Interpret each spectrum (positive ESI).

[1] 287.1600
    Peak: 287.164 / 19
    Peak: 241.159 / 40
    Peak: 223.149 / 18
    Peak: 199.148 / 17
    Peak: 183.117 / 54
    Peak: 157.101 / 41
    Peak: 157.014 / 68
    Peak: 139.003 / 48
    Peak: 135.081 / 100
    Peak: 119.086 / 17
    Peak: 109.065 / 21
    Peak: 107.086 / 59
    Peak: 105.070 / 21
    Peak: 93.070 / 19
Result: By mass alone: 157.014 C6H5O5+, 135.081 C9H11O+, 119.086 C9H11+, 109.065 C7H9O+, 107.086 C8H11+, 105.070 C8H9+, 93.070 C7H9+. It comes off at 9.3 min.

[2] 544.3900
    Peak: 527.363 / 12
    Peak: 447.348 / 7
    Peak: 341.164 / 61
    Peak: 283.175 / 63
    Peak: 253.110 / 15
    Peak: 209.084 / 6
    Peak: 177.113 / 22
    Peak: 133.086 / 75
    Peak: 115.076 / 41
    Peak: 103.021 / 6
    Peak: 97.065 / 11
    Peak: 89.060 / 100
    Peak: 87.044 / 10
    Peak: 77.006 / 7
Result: Mass differences fit NH3 to 527.363. By mass alone: 133.086 C6H13O3+, 115.076 C6H11O2+, 97.065 C6H9O+, 89.060 C4H9O2+, 87.044 C4H7O2+. It comes off at 9.5 min.

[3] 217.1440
    Peak: 203.128 / 57 (C10H19O4+)
    Peak: 185.117 / 4
    Peak: 171.102 / 4
    Peak: 157.123 / 8 (C9H17O2+ (piece *CCCCCCCC(=O)OC))
    Peak: 153.091 / 19 (C9H13O2+)
    Peak: 135.081 / 23 (C9H11O+)
    Peak: 129.018 / 6
    Peak: 125.096 / 100 (C8H13O+)
    Peak: 107.086 / 29 (C8H11+)
    Peak: 97.101 / 69 (C7H13+)
    Peak: 93.070 / 6 (C7H9+)
    Peak: 83.086 / 16 (C6H11+)
    Peak: 81.070 / 5 (C6H9+)
    Peak: 79.055 / 6 (C6H7+)
Result: Likely Dimethyl azelate, COC(=O)CCCCCCCC(=O)OC (C11H20O4, [M+H]+). Likely class: Fatty Acyls. Confidence 0.71. It comes off at 9.3 min.
Ranked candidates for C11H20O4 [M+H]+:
  Dimethyl azelate, COC(=O)CCCCCCCC(=O)OC: 0.71
  10-Methoxy-10-oxodecanoic acid, COC(=O)CCCCCCCCC(=O)O: 0.04
  something else: 0.25

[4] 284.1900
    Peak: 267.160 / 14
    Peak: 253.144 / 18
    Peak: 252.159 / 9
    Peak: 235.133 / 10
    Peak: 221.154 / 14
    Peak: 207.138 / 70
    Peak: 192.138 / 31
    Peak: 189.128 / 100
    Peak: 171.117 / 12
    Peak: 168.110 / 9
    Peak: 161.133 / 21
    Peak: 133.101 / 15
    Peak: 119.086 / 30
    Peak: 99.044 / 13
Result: By mass alone: 161.133 C12H17+, 133.101 C10H13+, 119.086 C9H11+. It comes off at 9.5 min.

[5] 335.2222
    Peak: 317.212 / 11 (C20H29O3+)
    Peak: 303.243 / 100
    Peak: 275.248 / 20
    Peak: 271.206 / 15 (C19H27O+)
    Peak: 247.170 / 11 (C16H23O2+)
    Peak: 201.164 / 84 (C15H21+)
    Peak: 145.101 / 12 (C11H13+)
    Peak: 121.101 / 9 (C9H13+)
    Peak: 119.086 / 12 (C9H11+)
    Peak: 109.101 / 15 (C8H13+)
    Peak: 105.070 / 9 (C8H9+)
    Peak: 95.086 / 8 (C7H11+)
    Peak: 93.070 / 11 (C7H9+)
    Peak: 89.060 / 33
Result: C20H31O4+; most likely C20H30O4 as [M+H]+. No structure assigned. Confidence 0.94. It comes off at 9.5 min.

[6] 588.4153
    Peak: 385.190 / 55
    Peak: 341.162 / 6
    Peak: 327.202 / 33 (C14H31O8+)
    Peak: 297.137 / 11 (C12H25O6S+)
    Peak: 253.110 / 6
    Peak: 209.084 / 7 (C8H17O4S+)
    Peak: 177.113 / 20 (C8H17O4+)
    Peak: 165.058 / 6 (C6H13O3S+)
    Peak: 133.086 / 71 (C6H13O3+)
    Peak: 121.032 / 5 (C4H9O2S+)
    Peak: 103.021 / 5 (C4H7OS+)
    Peak: 89.060 / 100 (C4H9O2+)
    Peak: 87.044 / 10 (C4H7O2+)
    Peak: 77.006 / 4 (C2H5OS+)
Result: Ion formula probably C28H62NO9S+. Confidence 0.64. It comes off at 9.4 min.

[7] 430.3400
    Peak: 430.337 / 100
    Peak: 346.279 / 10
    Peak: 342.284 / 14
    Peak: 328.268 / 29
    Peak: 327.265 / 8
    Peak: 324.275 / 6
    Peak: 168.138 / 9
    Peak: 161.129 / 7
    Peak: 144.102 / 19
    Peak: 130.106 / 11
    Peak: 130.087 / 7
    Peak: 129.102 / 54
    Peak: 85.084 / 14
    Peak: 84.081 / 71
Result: By mass alone: 161.129 C7H17N2O2+, 144.102 C7H14NO2+, 130.087 C6H12NO2+, 129.102 C6H13N2O+, 84.081 C5H10N+. It comes off at 9.4 min.

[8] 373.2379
    Peak: 281.190 / 83 (C20H25O+)
    Peak: 270.270 / 100
    Peak: 269.267 / 48
    Peak: 263.180 / 39 (C20H23+)
    Peak: 253.195 / 44 (C19H25+)
    Peak: 225.129 / 34 (C16H17O+)
    Peak: 211.149 / 32 (C16H19+)
    Peak: 197.133 / 65 (C15H17+)
    Peak: 183.117 / 48 (C14H15+)
    Peak: 175.112 / 32 (C12H15O+)
    Peak: 169.102 / 42 (C13H13+)
    Peak: 157.102 / 35 (C12H13+)
    Peak: 155.086 / 34 (C12H11+)
    Peak: 99.081 / 65 (C6H11O+)
Result: Ion formula probably C23H33O4+. Confidence 0.74. It comes off at 9.6 min.

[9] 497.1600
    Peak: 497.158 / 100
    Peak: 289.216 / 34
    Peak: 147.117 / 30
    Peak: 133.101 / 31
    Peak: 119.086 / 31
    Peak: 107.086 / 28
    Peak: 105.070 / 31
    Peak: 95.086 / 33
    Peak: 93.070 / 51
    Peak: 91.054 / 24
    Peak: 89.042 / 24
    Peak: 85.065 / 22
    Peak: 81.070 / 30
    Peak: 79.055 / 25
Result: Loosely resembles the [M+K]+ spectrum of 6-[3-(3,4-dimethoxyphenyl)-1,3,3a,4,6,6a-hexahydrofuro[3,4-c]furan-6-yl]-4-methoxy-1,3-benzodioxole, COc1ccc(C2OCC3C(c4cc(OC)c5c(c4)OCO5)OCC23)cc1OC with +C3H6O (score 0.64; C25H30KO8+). By mass alone: 147.117 C11H15+, 133.101 C10H13+, 119.086 C9H11+, 107.086 C8H11+, 105.070 C8H9+, 95.086 C7H11+, 93.070 C7H9+, 91.054 C7H7+, 85.065 C5H9O+, 81.070 C6H9+, 79.055 C6H7+. It comes off at 9.5 min.

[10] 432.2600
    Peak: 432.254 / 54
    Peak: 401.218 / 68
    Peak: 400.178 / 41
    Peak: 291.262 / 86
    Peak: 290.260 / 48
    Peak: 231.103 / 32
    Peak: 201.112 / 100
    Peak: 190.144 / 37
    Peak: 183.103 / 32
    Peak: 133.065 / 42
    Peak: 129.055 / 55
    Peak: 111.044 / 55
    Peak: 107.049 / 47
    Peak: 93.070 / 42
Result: Mass differences fit CH5N to 401.218. By mass alone: 129.055 C6H9O3+, 111.044 C6H7O2+, 107.049 C7H7O+, 93.070 C7H9+. It comes off at 9.5 min.

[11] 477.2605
    Peak: 428.207 / 100 (C24H30NO6+)
    Peak: 410.197 / 12 (C24H28NO5+)
    Peak: 396.181 / 65 (C23H26NO5+)
    Peak: 368.186 / 9 (C22H26NO4+)
    Peak: 358.129 / 15
    Peak: 340.119 / 15
    Peak: 332.150 / 11 (C18H22NO5+)
    Peak: 326.103 / 11
    Peak: 314.139 / 63 (C18H20NO4+)
    Peak: 300.123 / 12 (C17H18NO4+)
    Peak: 298.107 / 7
    Peak: 282.112 / 15
    Peak: 231.102 / 34 (C14H15O3+)
    Peak: 189.091 / 26 (C12H13O2+)
Result: Ion formula probably C25H37N2O7+. This ion alone may not settle the call. Confidence 0.89. It comes off at 9.5 min.

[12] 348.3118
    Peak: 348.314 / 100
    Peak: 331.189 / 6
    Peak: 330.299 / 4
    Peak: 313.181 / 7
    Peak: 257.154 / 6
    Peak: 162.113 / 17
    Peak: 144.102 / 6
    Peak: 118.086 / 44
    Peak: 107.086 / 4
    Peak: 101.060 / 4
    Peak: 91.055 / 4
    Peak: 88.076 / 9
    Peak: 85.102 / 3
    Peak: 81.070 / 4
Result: Candidate ion formulas, none certain: C19H42NO4+ (score 0.87, explains 80%). Under C19H42NO4+: fragments: 330.299 C19H40NO3+, 162.113 C7H16NO3+, 144.102 C7H14NO2+, 118.086 C5H12NO2+, 107.086 C8H11+, 101.060 C5H9O2+, 91.055 C7H7+, 88.076 C4H10NO+, 85.102 C6H13+, 81.070 C6H9+. It comes off at 9.4 min.

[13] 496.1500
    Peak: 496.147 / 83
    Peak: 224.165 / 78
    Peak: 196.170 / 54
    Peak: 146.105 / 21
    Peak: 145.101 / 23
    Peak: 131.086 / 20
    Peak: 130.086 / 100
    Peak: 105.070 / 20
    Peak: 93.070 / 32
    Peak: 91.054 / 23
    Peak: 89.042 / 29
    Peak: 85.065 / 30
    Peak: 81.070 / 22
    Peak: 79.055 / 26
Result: By mass alone: 145.101 C11H13+, 131.086 C10H11+, 130.086 C6H12NO2+, 105.070 C8H9+, 93.070 C7H9+, 91.054 C7H7+, 85.065 C5H9O+, 81.070 C6H9+, 79.055 C6H7+. It comes off at 9.1 min.

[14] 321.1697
    Peak: 321.169 / 44 (C18H25O5+ precursor)
    Peak: 303.232 / 66
    Peak: 289.144 / 70 (C17H21O4+)
    Peak: 285.221 / 43
    Peak: 280.188 / 43
    Peak: 271.133 / 40 (C17H19O3+)
    Peak: 243.138 / 84 (C16H19O2+)
    Peak: 229.123 / 45 (C15H17O2+)
    Peak: 215.107 / 61 (C14H15O2+)
    Peak: 211.112 / 90 (C15H15O+)
    Peak: 183.117 / 36 (C14H15+)
    Peak: 171.138 / 100 (C10H19O2+)
    Peak: 171.117 / 37 (C13H15+)
    Peak: 169.101 / 71 (C13H13+)
Result: C18H25O5+; most likely C18H24O5 as [M+H]+. No structure assigned. Confidence 0.74. It comes off at 9.1 min.

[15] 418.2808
    Peak: 418.281 / 99 (C21H40NO7+ precursor)
    Peak: 249.077 / 3
    Peak: 197.081 / 4
    Peak: 179.071 / 19 (C10H11O3+)
    Peak: 176.129 / 100 (C8H18NO3+)
    Peak: 151.076 / 33 (C9H11O2+)
    Peak: 147.044 / 12 (C9H7O2+)
    Peak: 137.060 / 8 (C8H9O2+)
    Peak: 119.049 / 10 (C8H7O+)
    Peak: 114.128 / 60 (C7H16N+)
    Peak: 109.065 / 4
    Peak: 102.055 / 3
    Peak: 97.065 / 4
    Peak: 91.054 / 15 (C7H7+)
Result: Ion formula probably C21H40NO7+. This ion alone may not settle the call. Confidence 0.75. It comes off at 9.3 min.

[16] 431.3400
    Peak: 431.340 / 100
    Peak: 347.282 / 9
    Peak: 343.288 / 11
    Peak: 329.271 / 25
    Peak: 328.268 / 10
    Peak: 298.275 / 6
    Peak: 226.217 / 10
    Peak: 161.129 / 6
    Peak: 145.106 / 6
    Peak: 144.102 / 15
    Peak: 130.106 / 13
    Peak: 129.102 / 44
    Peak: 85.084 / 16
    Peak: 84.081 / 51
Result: Candidate ion formulas, none certain: C25H43N4O2+ (score 0.27, explains 67%). By mass alone: 161.129 C7H17N2O2+, 144.102 C7H14NO2+, 129.102 C6H13N2O+, 84.081 C5H10N+. It comes off at 9.4 min.

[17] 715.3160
    Peak: 369.153 / 100 (C16H26NaO8+)
    Peak: 327.143 / 11
    Peak: 309.131 / 11 (C14H22NaO6+)
    Peak: 295.076 / 1
    Peak: 281.136 / 36 (C13H22NaO5+)
    Peak: 281.106 / 2
    Peak: 207.064 / 7 (C9H12NaO4+)
    Peak: 147.044 / 1
    Peak: 137.096 / 1
    Peak: 119.086 / 2
    Peak: 111.081 / 1
    Peak: 109.065 / 1
    Peak: 107.050 / 5 (C7H7O+)
    Peak: 95.086 / 1
Result: Ion formula probably C32H52NaO16+. Likely class: Carboxylic acids and derivatives. Confidence 0.71. It comes off at 9.6 min.

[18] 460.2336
    Peak: 428.207 / 69 (C24H30NO6+)
    Peak: 410.197 / 16 (C24H28NO5+)
    Peak: 396.181 / 96 (C23H26NO5+)
    Peak: 368.187 / 16 (C22H26NO4+)
    Peak: 358.129 / 19 (C19H20NO6+)
    Peak: 340.119 / 23
    Peak: 332.150 / 16 (C18H22NO5+)
    Peak: 326.103 / 15
    Peak: 314.139 / 100 (C18H20NO4+)
    Peak: 300.123 / 20 (C17H18NO4+)
    Peak: 282.113 / 28 (C17H16NO3+)
    Peak: 231.102 / 62 (C14H15O3+)
    Peak: 203.107 / 15 (C13H15O2+)
    Peak: 189.091 / 62 (C12H13O2+)
Result: C25H34NO7+; most likely C25H33NO7 as [M+H]+. No structure assigned. Confidence 0.85. It comes off at 9.5 min.

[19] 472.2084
    Peak: 472.208 / 18 (C24H30N3O7+ precursor)
    Peak: 309.144 / 100 (C15H21N2O5+)
    Peak: 277.118 / 7 (C14H17N2O4+)
    Peak: 249.124 / 25 (C13H17N2O3+)
    Peak: 217.098 / 1
    Peak: 164.071 / 5 (C9H10NO2+)
    Peak: 114.128 / 4 (C7H16N+)
Result: Ion formula probably C24H30N3O7+. Confidence 0.78. It comes off at 9.1 min.

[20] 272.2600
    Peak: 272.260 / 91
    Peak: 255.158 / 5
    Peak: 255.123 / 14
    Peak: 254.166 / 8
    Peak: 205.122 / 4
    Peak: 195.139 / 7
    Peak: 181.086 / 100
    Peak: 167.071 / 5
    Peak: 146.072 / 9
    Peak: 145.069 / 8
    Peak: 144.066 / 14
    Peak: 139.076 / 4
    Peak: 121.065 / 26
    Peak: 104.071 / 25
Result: Ion formula probably C16H34NO2+. A better scan would help confirm this. It comes off at 9.1 min.

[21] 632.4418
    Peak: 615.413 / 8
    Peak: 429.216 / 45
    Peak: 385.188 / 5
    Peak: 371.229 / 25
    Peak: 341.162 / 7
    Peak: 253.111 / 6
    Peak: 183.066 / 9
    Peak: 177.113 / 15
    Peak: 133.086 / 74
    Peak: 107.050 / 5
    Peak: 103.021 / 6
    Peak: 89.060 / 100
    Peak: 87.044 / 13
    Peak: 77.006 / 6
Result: By mass alone: 133.086 C6H13O3+, 107.050 C7H7O+, 89.060 C4H9O2+, 87.044 C4H7O2+. It comes off at 9.4 min.

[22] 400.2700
    Peak: 282.206 / 100 (C16H28NO3+)
    Peak: 200.128 / 13 (C10H18NO3+)
    Peak: 193.159 / 23 (C13H21O+)
    Peak: 175.148 / 14 (C13H19+)
    Peak: 165.164 / 28 (C12H21+)
    Peak: 137.133 / 7 (C10H17+)
    Peak: 135.117 / 9 (C10H15+)
    Peak: 123.117 / 12 (C9H15+)
    Peak: 121.101 / 9 (C9H13+)
    Peak: 109.101 / 26 (C8H13+)
    Peak: 95.086 / 19 (C7H11+)
    Peak: 90.055 / 46 (C3H8NO2+)
    Peak: 83.086 / 9 (C6H11+)
    Peak: 81.070 / 8 (C6H9+)
Result: C21H38NO6+; most likely C21H37NO6 as [M+H]+. No structure assigned. Confidence 0.84. It comes off at 9.2 min.

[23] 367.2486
    Peak: 331.227 / 9 (C21H31O3+)
    Peak: 317.212 / 11 (C20H29O3+)
    Peak: 299.200 / 16 (C20H27O2+)
    Peak: 281.190 / 8 (C20H25O+)
    Peak: 201.128 / 19 (C14H17O+)
    Peak: 188.100 / 32
    Peak: 187.097 / 30 (C9H15O4+)
    Peak: 185.097 / 22 (C13H13O+)
    Peak: 183.117 / 13 (C14H15+)
    Peak: 157.101 / 13 (C12H13+)
    Peak: 109.056 / 31
    Peak: 108.053 / 25
    Peak: 107.049 / 100 (C7H7O+)
    Peak: 99.081 / 15 (C6H11O+)
Result: Ion formula probably C21H35O5+. This ion alone may not settle the call. Confidence 0.57. It comes off at 9.2 min.

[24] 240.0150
    Peak: 240.015 / 74 (C10H10NO2S2+ precursor)
    Peak: 207.989 / 100 (C9H6NOS2+)
    Peak: 198.004 / 4 (C8H8NOS2+)
    Peak: 184.061 / 4
    Peak: 179.994 / 99 (C8H6NS2+ (piece *CSc1nc2ccccc2s1))
    Peak: 166.986 / 2
    Peak: 166.050 / 2
    Peak: 136.022 / 4 (C7H6NS+ (piece *c1nc2ccccc2s1))
Result: Likely methyl 2-(1,3-benzothiazol-2-ylsulfanyl)acetate, COC(=O)CSc1nc2ccccc2s1 (C10H9NO2S2, [M+H]+). Likely class: Benzothiazoles. Confidence 0.80. It comes off at 9.1 min.
Ranked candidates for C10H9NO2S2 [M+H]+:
  methyl 2-(1,3-benzothiazol-2-ylsulfanyl)acetate, COC(=O)CSc1nc2ccccc2s1: 0.80
  something else: 0.20

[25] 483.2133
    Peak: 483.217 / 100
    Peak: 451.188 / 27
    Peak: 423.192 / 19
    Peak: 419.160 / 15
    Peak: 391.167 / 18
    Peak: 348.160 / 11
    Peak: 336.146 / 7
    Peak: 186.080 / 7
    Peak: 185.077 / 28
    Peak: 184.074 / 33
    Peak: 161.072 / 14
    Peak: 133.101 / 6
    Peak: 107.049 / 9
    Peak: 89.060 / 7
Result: Candidate ion formulas, none certain: C26H31N2O7+ (score 0.77, explains 92%). Under C26H31N2O7+: fragment formulas: 451.188 C25H27N2O6+, 423.192 C24H27N2O5+, 419.160 C24H23N2O5+, 391.167 C23H23N2O4+, 348.160 C22H22NO3+, 336.146 C17H22NO6+, 185.077 C4H13N2O6+, 161.072 C9H9N2O+, 133.101 C10H13+, 107.049 C7H7O+. Mass differences fit CH4O to 451.188, C2H4O2 to 423.192. It comes off at 9.5 min.

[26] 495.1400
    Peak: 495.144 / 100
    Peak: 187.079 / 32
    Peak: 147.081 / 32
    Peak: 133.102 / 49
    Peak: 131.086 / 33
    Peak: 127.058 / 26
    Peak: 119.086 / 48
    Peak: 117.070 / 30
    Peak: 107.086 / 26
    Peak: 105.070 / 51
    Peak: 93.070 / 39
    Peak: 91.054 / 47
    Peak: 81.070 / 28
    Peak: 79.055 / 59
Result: By mass alone: 133.102 C10H13+, 131.086 C10H11+, 119.086 C9H11+, 117.070 C9H9+, 107.086 C8H11+, 105.070 C8H9+, 93.070 C7H9+, 91.054 C7H7+, 81.070 C6H9+, 79.055 C6H7+. It comes off at 9.3 min.

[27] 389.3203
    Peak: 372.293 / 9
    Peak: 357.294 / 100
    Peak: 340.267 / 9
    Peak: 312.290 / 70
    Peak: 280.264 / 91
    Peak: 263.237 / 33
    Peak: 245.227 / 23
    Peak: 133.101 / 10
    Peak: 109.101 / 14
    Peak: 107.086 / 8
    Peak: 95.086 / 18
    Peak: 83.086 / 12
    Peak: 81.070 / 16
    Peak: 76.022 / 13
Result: Candidate ion formulas, none certain: C21H45N2O2S+ (score 0.32, explains 100%). Mass differences fit CH4O to 357.294. By mass alone: 133.101 C10H13+, 109.101 C8H13+, 107.086 C8H11+, 95.086 C7H11+, 83.086 C6H11+, 81.070 C6H9+. It comes off at 9.1 min.

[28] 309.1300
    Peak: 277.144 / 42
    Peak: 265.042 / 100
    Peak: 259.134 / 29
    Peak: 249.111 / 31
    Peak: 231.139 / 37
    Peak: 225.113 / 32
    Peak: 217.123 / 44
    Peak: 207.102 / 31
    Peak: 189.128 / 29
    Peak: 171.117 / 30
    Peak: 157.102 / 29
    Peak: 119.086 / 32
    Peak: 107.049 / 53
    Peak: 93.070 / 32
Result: By mass alone: 171.117 C13H15+, 157.102 C12H13+, 119.086 C9H11+, 107.049 C7H7O+, 93.070 C7H9+. It comes off at 9.3 min.

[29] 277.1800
    Peak: 277.180 / 70 (C17H25O3+ precursor)
    Peak: 245.154 / 100 (C16H21O2+)
    Peak: 217.159 / 78 (C15H21O+)
    Peak: 203.107 / 25 (C13H15O2+)
    Peak: 199.149 / 23 (C15H19+)
    Peak: 189.091 / 71 (C12H13O2+)
    Peak: 185.081 / 32
    Peak: 161.096 / 39 (C11H13O+)
    Peak: 157.101 / 28 (C12H13+)
    Peak: 149.024 / 32 (C8H5O3+)
    Peak: 143.086 / 23 (C11H11+)
    Peak: 143.034 / 51
    Peak: 129.018 / 67
    Peak: 107.049 / 82 (C7H7O+)
Result: Ion formula probably C17H25O3+. Confidence 0.88. It comes off at 9.2 min.

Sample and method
Source given for the study: environmental samples
MS platform: Q Exactive
Preparation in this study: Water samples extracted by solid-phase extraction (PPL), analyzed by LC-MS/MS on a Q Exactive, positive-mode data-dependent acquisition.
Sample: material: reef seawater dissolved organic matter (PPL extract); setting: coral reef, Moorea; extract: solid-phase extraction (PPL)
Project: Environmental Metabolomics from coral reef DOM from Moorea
